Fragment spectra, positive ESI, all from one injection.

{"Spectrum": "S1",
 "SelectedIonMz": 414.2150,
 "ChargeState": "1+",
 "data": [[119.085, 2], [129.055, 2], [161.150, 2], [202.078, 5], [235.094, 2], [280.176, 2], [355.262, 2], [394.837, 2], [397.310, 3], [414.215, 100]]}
Composition C21H33KN3O3+; not identified further. This ion alone may not settle the call. RT 19.3 min. CE 25.

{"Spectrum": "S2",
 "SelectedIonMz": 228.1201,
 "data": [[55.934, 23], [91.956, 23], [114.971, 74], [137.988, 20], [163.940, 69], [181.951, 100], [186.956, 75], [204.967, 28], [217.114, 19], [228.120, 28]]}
Reads as inorganic or metal-containing ion. Confidence 0.80. RT 19.3 min. CE 25.

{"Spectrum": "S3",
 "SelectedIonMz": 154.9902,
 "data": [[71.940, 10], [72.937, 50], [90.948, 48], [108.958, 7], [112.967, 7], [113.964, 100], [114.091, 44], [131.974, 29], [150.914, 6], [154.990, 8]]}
Reads as inorganic or metal-containing ion. Confidence 0.80. RT 19.5 min. CE 25.

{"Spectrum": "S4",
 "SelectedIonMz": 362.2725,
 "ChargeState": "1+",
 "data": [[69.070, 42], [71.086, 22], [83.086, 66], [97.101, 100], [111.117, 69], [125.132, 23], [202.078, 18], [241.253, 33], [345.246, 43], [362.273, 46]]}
Ion C19H40NO3S+, likely [M+H]+ of C19H39NO3S; structure open. Class: Carboxylic acids and derivatives. Confidence 0.80. RT 19.3 min. CE 25.
Fragment ions: 69.070 = C5H9+ | 71.086 = C5H11+ | 83.086 = C6H11+ | 97.101 = C7H13+ | 111.117 = C8H15+ | 125.132 = C9H17+ | 241.253 = C16H33O+ | 345.246 = C19H37O3S+ loss of NH3 | 362.273 = C19H40NO3S+ precursor
Chance of each structure for C19H39NO3S [M+H]+: 2-amino-3-(16-hydroxyhexadecylsulfanyl)propanoic acid, NC(CSCCCCCCCCCCCCCCCCO)C(=O)O: 0.27 | other: 0.73

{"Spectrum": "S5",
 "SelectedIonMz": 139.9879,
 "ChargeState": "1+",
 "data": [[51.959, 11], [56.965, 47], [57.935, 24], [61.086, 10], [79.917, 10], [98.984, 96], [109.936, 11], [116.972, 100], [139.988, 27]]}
Reads as inorganic or metal-containing ion. Confidence 0.80. RT 19.5 min. CE 25.

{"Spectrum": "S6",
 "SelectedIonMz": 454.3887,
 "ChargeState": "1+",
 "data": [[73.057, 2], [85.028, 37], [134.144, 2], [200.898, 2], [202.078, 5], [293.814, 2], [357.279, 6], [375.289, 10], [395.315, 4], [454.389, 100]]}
Best ion formula, uncertain: C27H52NO4+. Confidence 0.59. RT 19.5 min. CE 25.
Fragment ions: 85.028 = C4H5O2+ | 395.315 = C24H43O4+ loss of C3H9N | 454.389 = C27H52NO4+ precursor

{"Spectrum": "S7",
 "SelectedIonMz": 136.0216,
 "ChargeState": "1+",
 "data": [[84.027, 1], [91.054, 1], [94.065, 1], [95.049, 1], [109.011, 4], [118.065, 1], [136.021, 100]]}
Composition C7H6NS+; not identified further. RT 19.4 min. CE 25.

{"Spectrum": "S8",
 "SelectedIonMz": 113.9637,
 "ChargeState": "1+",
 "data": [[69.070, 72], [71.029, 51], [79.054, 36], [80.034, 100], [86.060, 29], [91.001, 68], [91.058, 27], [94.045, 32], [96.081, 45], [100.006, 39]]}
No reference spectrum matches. No formula scored well. RT 19.5 min. CE 25.

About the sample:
Species: Homo sapiens
Mass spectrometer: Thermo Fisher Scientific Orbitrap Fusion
Clinical group: maternal vitamin D deficient (25-D <20 ng/mL)
Extract: methanol
Material: infant stool
Sample metadata: sample source: Infant Stool MS Ionization; vitamin d status: Low; chromatography: Reversed phase; Phenomenex Luna C18 (100 mm x 1 mm, 3-micron, 100 angstrom Pore)
Dataset: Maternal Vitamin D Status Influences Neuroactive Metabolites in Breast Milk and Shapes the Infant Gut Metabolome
